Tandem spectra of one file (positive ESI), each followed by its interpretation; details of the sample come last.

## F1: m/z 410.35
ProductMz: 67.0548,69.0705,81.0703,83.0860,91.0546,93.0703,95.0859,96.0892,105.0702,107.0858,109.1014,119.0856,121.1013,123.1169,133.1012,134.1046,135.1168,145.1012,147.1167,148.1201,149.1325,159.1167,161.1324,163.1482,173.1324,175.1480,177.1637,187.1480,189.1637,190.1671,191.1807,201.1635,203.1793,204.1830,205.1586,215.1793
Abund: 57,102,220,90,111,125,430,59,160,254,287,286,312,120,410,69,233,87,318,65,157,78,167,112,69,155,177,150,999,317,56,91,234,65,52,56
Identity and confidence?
Ion formula C29H45O+; adduct and structure open. What was isolated is the M+1 isotope of that ion. It comes off at 6.6 min.

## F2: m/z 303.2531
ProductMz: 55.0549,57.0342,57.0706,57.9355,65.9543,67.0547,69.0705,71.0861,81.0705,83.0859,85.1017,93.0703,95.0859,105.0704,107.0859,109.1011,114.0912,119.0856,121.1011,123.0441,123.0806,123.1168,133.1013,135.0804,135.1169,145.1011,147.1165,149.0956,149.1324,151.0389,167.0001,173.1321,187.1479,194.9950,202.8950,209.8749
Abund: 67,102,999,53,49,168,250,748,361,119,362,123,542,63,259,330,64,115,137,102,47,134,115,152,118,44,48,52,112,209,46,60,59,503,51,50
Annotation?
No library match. Formula: undetermined. Small ions: 95.0859 C7H11+, 93.0703 C7H9+, 85.1017 C6H13+, 83.0859 C6H11+, 71.0861 C5H11+, 67.0547 C5H7+. It comes off at 6.6 min.

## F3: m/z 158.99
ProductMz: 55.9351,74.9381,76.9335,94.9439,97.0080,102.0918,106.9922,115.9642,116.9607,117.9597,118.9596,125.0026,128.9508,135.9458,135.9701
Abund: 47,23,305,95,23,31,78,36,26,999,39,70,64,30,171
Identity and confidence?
Likely inorganic or metal-containing ion. It comes off at 6.7 min.

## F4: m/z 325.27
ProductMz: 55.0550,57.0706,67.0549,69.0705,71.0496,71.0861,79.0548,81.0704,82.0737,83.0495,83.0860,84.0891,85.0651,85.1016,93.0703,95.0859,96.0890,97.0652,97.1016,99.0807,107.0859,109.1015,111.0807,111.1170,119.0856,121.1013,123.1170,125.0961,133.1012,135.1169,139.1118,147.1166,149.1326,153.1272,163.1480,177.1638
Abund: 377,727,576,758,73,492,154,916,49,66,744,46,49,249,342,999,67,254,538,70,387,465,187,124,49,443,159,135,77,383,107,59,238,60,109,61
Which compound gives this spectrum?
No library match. Formula: undetermined. Small ions: 125.0961 C8H13O+, 123.1170 C9H15+, 111.1170 C8H15+, 111.0807 C7H11O+, 109.1015 C8H13+, 107.0859 C8H11+, 99.0807 C6H11O+, 97.1016 C7H13+, 97.0652 C6H9O+, 95.0859 C7H11+, 93.0703 C7H9+, 85.1016 C6H13+, 83.0860 C6H11+, 83.0495 C5H7O+, 81.0704 C6H9+, 79.0548 C6H7+, 71.0861 C5H11+, 71.0496 C4H7O+, 69.0705 C5H9+. It comes off at 6.7 min.

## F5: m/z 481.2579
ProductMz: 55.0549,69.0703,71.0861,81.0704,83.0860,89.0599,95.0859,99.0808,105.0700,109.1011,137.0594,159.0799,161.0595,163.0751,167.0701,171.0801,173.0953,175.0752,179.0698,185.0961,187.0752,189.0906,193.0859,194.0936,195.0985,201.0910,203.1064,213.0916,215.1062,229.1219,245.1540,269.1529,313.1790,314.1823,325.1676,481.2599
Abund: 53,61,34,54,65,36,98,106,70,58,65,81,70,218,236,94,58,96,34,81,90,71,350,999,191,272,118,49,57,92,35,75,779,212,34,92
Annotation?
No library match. Formula: undetermined. Small ions: 109.1011 C8H13+, 105.0700 C8H9+, 99.0808 C6H11O+, 95.0859 C7H11+, 83.0860 C6H11+, 81.0704 C6H9+, 69.0703 C5H9+. It comes off at 6.7 min.

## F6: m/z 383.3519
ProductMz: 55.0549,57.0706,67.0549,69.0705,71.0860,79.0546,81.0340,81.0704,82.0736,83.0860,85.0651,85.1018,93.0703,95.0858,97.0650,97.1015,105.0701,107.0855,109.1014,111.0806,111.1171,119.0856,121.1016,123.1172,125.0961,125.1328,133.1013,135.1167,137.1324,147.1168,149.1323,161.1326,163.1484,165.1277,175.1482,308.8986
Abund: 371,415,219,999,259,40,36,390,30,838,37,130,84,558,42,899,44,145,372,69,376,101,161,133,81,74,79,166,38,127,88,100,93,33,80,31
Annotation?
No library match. Formula: undetermined. Small ions: 163.1484 C12H19+, 161.1326 C12H17+, 149.1323 C11H17+, 147.1168 C11H15+, 135.1167 C10H15+, 133.1013 C10H13+, 125.1328 C9H17+, 125.0961 C8H13O+, 123.1172 C9H15+, 119.0856 C9H11+, 111.1171 C8H15+, 111.0806 C7H11O+, 109.1014 C8H13+, 107.0855 C8H11+, 97.1015 C7H13+, 95.0858 C7H11+, 93.0703 C7H9+, 85.1018 C6H13+, 83.0860 C6H11+, 81.0704 C6H9+, 71.0860 C5H11+, 69.0705 C5H9+. It comes off at 6.7 min.

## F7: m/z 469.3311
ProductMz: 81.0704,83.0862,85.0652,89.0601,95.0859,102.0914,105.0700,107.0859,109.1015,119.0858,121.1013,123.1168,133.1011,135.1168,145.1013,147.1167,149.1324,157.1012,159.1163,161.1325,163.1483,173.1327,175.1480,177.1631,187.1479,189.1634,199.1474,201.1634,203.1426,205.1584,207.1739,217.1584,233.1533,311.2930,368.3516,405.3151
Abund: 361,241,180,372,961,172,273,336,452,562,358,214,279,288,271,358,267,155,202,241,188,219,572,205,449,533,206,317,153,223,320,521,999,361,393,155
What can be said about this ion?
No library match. Formula: undetermined. Small ions: 173.1327 C13H17+, 163.1483 C12H19+, 161.1325 C12H17+, 157.1012 C12H13+, 149.1324 C11H17+, 147.1167 C11H15+, 145.1013 C11H13+, 135.1168 C10H15+, 133.1011 C10H13+, 123.1168 C9H15+, 119.0858 C9H11+, 109.1015 C8H13+, 107.0859 C8H11+, 105.0700 C8H9+, 102.0914 C5H12NO+, 95.0859 C7H11+, 89.0601 C4H9O2+, 85.0652 C5H9O+, 81.0704 C6H9+. It comes off at 6.7 min.

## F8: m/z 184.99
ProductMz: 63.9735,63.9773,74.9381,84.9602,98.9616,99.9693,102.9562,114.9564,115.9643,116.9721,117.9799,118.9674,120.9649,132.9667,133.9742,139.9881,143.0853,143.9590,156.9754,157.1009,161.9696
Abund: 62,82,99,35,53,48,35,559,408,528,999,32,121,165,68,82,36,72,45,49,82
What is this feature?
Likely inorganic or metal-containing ion. It comes off at 6.7 min.

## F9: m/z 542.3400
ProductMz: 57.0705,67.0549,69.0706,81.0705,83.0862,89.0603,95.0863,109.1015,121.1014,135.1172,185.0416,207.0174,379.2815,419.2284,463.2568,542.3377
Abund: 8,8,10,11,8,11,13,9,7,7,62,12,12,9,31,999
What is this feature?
Tentative composition C29H49O9+. What was isolated is the M+1 isotope of that ion. It comes off at 6.7 min.

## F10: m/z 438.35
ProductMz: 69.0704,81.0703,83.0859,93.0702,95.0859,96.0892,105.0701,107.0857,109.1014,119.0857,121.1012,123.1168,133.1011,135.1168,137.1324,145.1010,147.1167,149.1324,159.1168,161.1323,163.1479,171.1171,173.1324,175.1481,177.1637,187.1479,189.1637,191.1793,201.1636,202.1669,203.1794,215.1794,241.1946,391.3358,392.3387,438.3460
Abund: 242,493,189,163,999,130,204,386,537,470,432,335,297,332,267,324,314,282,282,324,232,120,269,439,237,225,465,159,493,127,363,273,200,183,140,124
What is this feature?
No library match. Formula: undetermined. Small ions: 173.1324 C13H17+, 171.1171 C13H15+, 161.1323 C12H17+, 159.1168 C12H15+, 149.1324 C11H17+, 147.1167 C11H15+, 145.1010 C11H13+, 137.1324 C10H17+, 135.1168 C10H15+, 133.1011 C10H13+, 123.1168 C9H15+, 119.0857 C9H11+, 109.1014 C8H13+, 107.0857 C8H11+, 105.0701 C8H9+, 95.0859 C7H11+, 93.0702 C7H9+, 83.0859 C6H11+, 81.0703 C6H9+, 69.0704 C5H9+. It comes off at 6.7 min.

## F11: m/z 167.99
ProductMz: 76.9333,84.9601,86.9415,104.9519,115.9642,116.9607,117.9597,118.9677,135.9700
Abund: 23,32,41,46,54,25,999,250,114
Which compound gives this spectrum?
Likely inorganic or metal-containing ion. It comes off at 6.7 min.

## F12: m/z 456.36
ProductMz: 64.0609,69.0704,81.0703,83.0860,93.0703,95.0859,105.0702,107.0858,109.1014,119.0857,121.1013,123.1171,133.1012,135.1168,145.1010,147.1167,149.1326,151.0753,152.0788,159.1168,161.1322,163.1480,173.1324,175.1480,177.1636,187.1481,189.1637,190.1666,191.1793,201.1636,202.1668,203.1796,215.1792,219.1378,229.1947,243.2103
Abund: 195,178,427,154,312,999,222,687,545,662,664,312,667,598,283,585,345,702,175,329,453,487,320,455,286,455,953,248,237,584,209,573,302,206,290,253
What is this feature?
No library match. Formula: undetermined. Small ions: 173.1324 C13H17+, 163.1480 C12H19+, 159.1168 C12H15+, 149.1326 C11H17+, 147.1167 C11H15+, 145.1010 C11H13+, 135.1168 C10H15+, 133.1012 C10H13+, 123.1171 C9H15+, 119.0857 C9H11+, 109.1014 C8H13+, 107.0858 C8H11+, 105.0702 C8H9+, 95.0859 C7H11+, 93.0703 C7H9+, 83.0860 C6H11+, 81.0703 C6H9+, 69.0704 C5H9+. It comes off at 6.7 min.

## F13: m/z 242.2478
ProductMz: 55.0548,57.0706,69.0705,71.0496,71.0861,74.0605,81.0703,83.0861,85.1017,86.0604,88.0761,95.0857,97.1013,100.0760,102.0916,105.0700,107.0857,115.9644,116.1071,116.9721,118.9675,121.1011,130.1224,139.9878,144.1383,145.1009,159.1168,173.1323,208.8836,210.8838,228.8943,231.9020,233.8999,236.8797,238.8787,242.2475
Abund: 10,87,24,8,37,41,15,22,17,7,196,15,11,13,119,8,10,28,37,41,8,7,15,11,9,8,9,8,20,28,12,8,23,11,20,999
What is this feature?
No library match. Formula: undetermined. Small ions: 130.1224 C7H16NO+, 116.1071 C6H14NO+, 102.0916 C5H12NO+, 100.0760 C5H10NO+, 97.1013 C7H13+, 88.0761 C4H10NO+, 85.1017 C6H13+, 83.0861 C6H11+, 74.0605 C3H8NO+, 71.0861 C5H11+, 69.0705 C5H9+, 55.0548 C4H7+. It comes off at 6.7 min.

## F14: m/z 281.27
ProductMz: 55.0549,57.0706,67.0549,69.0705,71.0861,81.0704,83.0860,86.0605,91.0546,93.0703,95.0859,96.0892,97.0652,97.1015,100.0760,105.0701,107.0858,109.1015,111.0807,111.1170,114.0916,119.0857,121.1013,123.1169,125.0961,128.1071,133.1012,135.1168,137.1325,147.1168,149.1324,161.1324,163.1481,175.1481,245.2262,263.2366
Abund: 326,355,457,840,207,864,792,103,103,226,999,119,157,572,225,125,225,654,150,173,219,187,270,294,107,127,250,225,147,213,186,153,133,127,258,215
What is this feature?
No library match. Formula: undetermined. Small ions: 81.0704 C6H9+, 71.0861 C5H11+, 69.0705 C5H9+. It comes off at 6.7 min.

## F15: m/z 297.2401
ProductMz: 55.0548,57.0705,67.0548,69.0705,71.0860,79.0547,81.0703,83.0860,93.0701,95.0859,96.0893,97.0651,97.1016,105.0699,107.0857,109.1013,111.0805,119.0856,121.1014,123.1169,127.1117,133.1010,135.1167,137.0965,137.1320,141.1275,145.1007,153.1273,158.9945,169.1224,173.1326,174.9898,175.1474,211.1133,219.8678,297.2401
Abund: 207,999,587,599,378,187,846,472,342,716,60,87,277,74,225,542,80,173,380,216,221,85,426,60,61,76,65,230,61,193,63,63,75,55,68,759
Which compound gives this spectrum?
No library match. Formula: undetermined. Small ions: 97.1016 C7H13+, 97.0651 C6H9O+, 95.0859 C7H11+, 93.0701 C7H9+, 83.0860 C6H11+, 81.0703 C6H9+, 79.0547 C6H7+, 71.0860 C5H11+, 69.0705 C5H9+, 67.0548 C5H7+. It comes off at 6.8 min.

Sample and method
Species: Euphorbiaceae
MS platform: Q-Exactive Plus
Preparation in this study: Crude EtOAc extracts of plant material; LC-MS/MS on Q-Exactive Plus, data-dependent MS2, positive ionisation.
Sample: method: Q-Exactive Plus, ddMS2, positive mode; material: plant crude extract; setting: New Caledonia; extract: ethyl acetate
Dataset: New Caledonian Euphorbiaceae part2
Accession: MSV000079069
